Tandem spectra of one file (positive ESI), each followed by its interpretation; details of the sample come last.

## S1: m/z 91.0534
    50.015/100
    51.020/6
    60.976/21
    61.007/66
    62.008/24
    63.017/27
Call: Tentative composition C7H7+. Possibly formed in the source. It comes off at 70 s.

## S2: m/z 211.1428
    51.024/7 "C4H3+"
    54.034/3
    55.054/8 "C4H7+"
    55.935/8
    58.026/3
    64.056/3
    69.041/6
    70.064/100 "C4H8N+"
    71.066/15
    75.022/13
    77.040/5
    78.006/6
    78.043/11
    89.038/13 "C7H5+"
    97.044/2
Call: Likely formula C11H18N2O2 ([M+H]+, ion C11H19N2O2+). It comes off at 70 s.
Ranked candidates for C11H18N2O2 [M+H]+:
  43% Cyclo(proline-leucine), CC(C)CC1NC(=O)C2CCCN2C1=O
  57% other

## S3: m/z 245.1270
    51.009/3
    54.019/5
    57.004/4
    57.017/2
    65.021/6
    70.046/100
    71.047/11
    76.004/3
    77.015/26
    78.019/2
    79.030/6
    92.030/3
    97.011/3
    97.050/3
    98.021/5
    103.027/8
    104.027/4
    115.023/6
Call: Tentative composition C14H17N2O2+. A better scan would help confirm this. Some main peaks are unassigned, so the spectrum may be mixed. It comes off at 71 s.

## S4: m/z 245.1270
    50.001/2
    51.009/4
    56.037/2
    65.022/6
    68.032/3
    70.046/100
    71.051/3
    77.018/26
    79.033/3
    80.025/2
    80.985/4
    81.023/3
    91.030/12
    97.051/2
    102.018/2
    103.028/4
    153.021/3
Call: Tentative composition C14H17N2O2+. A better scan would help confirm this. Some main peaks are unassigned, so the spectrum may be mixed. It comes off at 72 s.

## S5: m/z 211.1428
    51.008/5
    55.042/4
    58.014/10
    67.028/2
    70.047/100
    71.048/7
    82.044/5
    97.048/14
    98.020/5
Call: Tentative composition C11H19N2O2+. A better scan would help confirm this. Some main peaks are unassigned, so the spectrum may be mixed. It comes off at 73 s.

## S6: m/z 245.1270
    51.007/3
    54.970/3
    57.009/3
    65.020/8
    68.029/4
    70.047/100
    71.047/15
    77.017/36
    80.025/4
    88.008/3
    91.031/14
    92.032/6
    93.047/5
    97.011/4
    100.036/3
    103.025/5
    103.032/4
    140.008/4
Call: Tentative composition C14H17N2O2+. A better scan would help confirm this. Some main peaks are unassigned, so the spectrum may be mixed. It comes off at 73 s.

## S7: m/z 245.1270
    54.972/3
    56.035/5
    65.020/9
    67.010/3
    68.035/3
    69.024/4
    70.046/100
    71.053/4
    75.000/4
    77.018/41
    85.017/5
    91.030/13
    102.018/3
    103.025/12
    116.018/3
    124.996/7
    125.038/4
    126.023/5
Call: Tentative composition C14H17N2O2+. A better scan would help confirm this. Some main peaks are unassigned, so the spectrum may be mixed. It comes off at 73 s.

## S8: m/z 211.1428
    56.937/3
    58.064/5 "C3H8N+"
    63.020/21
    68.048/38 "C4H6N+"
    69.993/13 "C2NO2+"
    70.064/100 "C4H8N+"
    71.034/16
    71.068/27
    78.044/12
    89.037/17 "C7H5+"
    127.053/11
    153.046/11
Call: Likely formula C11H18N2O2 ([M+H]+, ion C11H19N2O2+). It comes off at 74 s.
Ranked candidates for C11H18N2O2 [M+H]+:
  21% Cyclo(proline-leucine), CC(C)CC1NC(=O)C2CCCN2C1=O
  79% other

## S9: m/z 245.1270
    53.037/16 "C4H5+"
    55.051/4
    65.037/4 "C5H5+"
    68.048/5 "C4H6N+"
    69.056/10
    70.037/7
    70.064/100 "C4H8N+"
    77.039/66 "C6H5+"
    80.047/6
    89.035/6 "C2H5N2O2+"
    91.053/20 "C7H7+"
    98.044/9
    103.052/19
    120.084/16
    139.050/6 "C6H7N2O2+"
    140.058/5
    154.064/7 "C11H8N+ loss of C3H9NO2"
    170.100/4
Call: [M+H]+ of C14H16N2O2; a weak lead is cyclo(L-Phe-D-Pro), O=C1NC(Cc2ccccc2)C(=O)N2CCCC12 or something close to it. It comes off at 74 s.
Ranked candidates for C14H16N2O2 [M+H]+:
  67% cyclo(L-Phe-D-Pro), O=C1NC(Cc2ccccc2)C(=O)N2CCCC12
  33% other

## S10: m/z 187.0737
    51.022/26 "C4H3+"
    63.022/55 "C5H3+"
    65.039/62 "C5H5+"
    74.015/29
    75.019/11
    77.039/100 "C6H5+"
    78.046/11
    91.057/27
    101.040/32 "C8H5+ loss of C4H6O2"
    102.043/6
    104.058/4
    115.051/67
    117.061/2
Call: Tentative composition C12H11O2+. It comes off at 74 s.

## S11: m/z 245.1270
    51.023/9 "C4H3+"
    53.038/8 "C4H5+"
    56.036/7
    65.039/6 "C5H5+"
    68.996/5 "C3HO2+"
    70.065/100 "C4H8N+"
    77.036/51
    78.040/8
    91.052/16 "C7H7+"
    92.056/6
    97.035/4
    98.059/4 "C5H8NO+"
    103.053/6 "C8H7+"
    104.053/5
    115.054/7 "C9H7+"
    118.066/4
    139.037/4
    141.047/6
Call: [M+H]+ of C14H16N2O2; a weak lead is cyclo(L-Phe-D-Pro), O=C1NC(Cc2ccccc2)C(=O)N2CCCC12 or something close to it. It comes off at 74 s.
Ranked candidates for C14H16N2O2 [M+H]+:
  68% cyclo(L-Phe-D-Pro), O=C1NC(Cc2ccccc2)C(=O)N2CCCC12
  32% other

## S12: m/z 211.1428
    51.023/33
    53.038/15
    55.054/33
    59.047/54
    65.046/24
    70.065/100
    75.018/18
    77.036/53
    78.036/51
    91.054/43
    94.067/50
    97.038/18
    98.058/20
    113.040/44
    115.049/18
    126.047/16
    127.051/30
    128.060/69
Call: Tentative composition C11H19N2O2+. It comes off at 74 s.

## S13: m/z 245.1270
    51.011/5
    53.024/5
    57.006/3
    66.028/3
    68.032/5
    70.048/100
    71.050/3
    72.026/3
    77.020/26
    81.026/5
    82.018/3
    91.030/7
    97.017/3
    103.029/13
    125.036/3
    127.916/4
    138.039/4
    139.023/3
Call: Tentative composition C14H17N2O2+. A better scan would help confirm this. Some main peaks are unassigned, so the spectrum may be mixed. It comes off at 76 s.

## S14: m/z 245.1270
    51.936/6
    65.036/4
    68.048/10 "C4H6N+"
    70.064/100 "C4H8N+"
    71.065/8
    77.038/49 "C6H5+"
    78.038/7
    89.045/2
    91.053/11 "C7H7+"
    97.041/4
    100.058/3
    101.036/6
    103.053/19 "C8H7+"
    104.055/4
    116.045/3
    126.048/5
    127.051/2
    152.063/5
Call: [M+H]+ of C14H16N2O2; a weak lead is cyclo(L-Phe-D-Pro), O=C1NC(Cc2ccccc2)C(=O)N2CCCC12 or something close to it. It comes off at 77 s.
Ranked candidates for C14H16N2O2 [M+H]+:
  70% cyclo(L-Phe-D-Pro), O=C1NC(Cc2ccccc2)C(=O)N2CCCC12
  30% other

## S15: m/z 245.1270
    51.021/11
    57.021/4
    65.036/12
    68.046/5
    70.064/100 "C4H8N+"
    71.070/7
    77.039/41 "C6H5+"
    78.031/8
    78.044/8
    83.058/9
    89.038/10 "C7H5+"
    91.054/7 "C7H7+"
    103.049/12 "C3H7N2O2+"
    104.051/8 "C7H6N+"
    106.067/6
    108.053/6
    121.090/5
    128.060/7
Call: [M+H]+ of C14H16N2O2; a weak lead is cyclo(L-Phe-D-Pro), O=C1NC(Cc2ccccc2)C(=O)N2CCCC12 or something close to it. It comes off at 77 s.
Ranked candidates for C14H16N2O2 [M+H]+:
  68% cyclo(L-Phe-D-Pro), O=C1NC(Cc2ccccc2)C(=O)N2CCCC12
  32% other

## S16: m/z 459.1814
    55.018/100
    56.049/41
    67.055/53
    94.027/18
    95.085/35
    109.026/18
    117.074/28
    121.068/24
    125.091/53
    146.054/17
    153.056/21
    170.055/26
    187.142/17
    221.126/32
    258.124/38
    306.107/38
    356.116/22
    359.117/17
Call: Fragments with one fitting formula: 95.085 C7H11+, 67.055 C5H7+, 56.049 C3H6N+, 55.018 C3H3O+. It comes off at 82 s.

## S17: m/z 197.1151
    51.021/78 "C4H3+"
    55.053/15 "C4H7+"
    63.025/17
    65.037/71 "C5H5+"
    68.054/8
    68.993/10
    77.038/100 "C6H5+"
    78.048/17
    79.052/21
    85.064/12 "C5H9O+"
    89.036/54
    91.053/65 "C7H7+"
    102.044/14
    105.063/23
    113.044/15
    115.050/17
    152.057/17
    174.040/8
Call: Tentative composition C11H17O3+. A better scan would help confirm this. It comes off at 82 s.

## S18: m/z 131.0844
    50.013/5
    51.021/100 "C4H3+ loss of C6H8"
    62.014/30
    63.024/39 "C5H3+ loss of C5H8"
    65.038/23 "C5H5+ loss of C5H6"
    66.041/2
    74.013/14
    77.036/20
    86.014/3
    88.022/12
    89.036/22
    98.014/14
Call: Tentative composition C10H11+. It comes off at 84 s.

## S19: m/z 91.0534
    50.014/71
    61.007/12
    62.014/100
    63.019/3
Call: Tentative composition C7H7+. It comes off at 84 s.

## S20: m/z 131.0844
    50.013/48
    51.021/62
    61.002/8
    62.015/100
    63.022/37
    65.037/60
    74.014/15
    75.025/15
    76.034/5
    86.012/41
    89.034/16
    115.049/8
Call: Mass differences fit C5H8 to 63.022. It comes off at 85 s.

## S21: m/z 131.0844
    50.015/25
    51.022/97 "C4H3+ loss of C6H8"
    53.031/7
    62.014/68
    63.022/100 "C5H3+ loss of C5H8"
    64.023/9
    65.038/27 "C5H5+ loss of C5H6"
    74.013/10
    77.039/12 "C6H5+ loss of C4H6"
    78.042/14
    87.024/4
    89.042/10
    102.044/16
    113.036/8
    115.050/12
    128.065/9
Call: Tentative composition C10H11+. It comes off at 85 s.

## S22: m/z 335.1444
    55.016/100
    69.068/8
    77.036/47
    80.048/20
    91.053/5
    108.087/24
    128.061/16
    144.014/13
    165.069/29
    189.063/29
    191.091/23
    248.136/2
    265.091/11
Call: Fragments with one fitting formula: 69.068 C5H9+, 55.016 C3H3O+. Tentative formulas, best first: C13H23N2O8+ (92% of fragment height). It comes off at 85 s.

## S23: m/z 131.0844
    50.017/13
    51.022/81 "C4H3+ loss of C6H8"
    53.037/16
    60.000/25
    62.014/76
    63.022/100 "C5H3+ loss of C5H8"
    64.026/43
    65.037/83
    66.040/30
    77.038/17 "C6H5+ loss of C4H6"
    89.038/46 "C7H5+ loss of C3H6"
    102.045/22
Call: Tentative composition C10H11+. It comes off at 88 s.

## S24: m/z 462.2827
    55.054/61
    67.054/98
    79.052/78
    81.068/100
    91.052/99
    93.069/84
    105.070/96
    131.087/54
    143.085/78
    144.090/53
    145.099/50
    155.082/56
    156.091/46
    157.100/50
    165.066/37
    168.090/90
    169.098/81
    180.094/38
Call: The ion is C26H40NO6+. A better scan would help confirm this. It comes off at 89 s.

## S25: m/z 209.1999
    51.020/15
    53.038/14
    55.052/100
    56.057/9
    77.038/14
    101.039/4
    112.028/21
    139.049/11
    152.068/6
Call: The ion is C13H25N2+. A better scan would help confirm this. Some main peaks are unassigned, so the spectrum may be mixed. It comes off at 90 s.

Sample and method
Organism: Antarctic bacteria
Instrument: Agilent QTOF
Medium: CGA
Data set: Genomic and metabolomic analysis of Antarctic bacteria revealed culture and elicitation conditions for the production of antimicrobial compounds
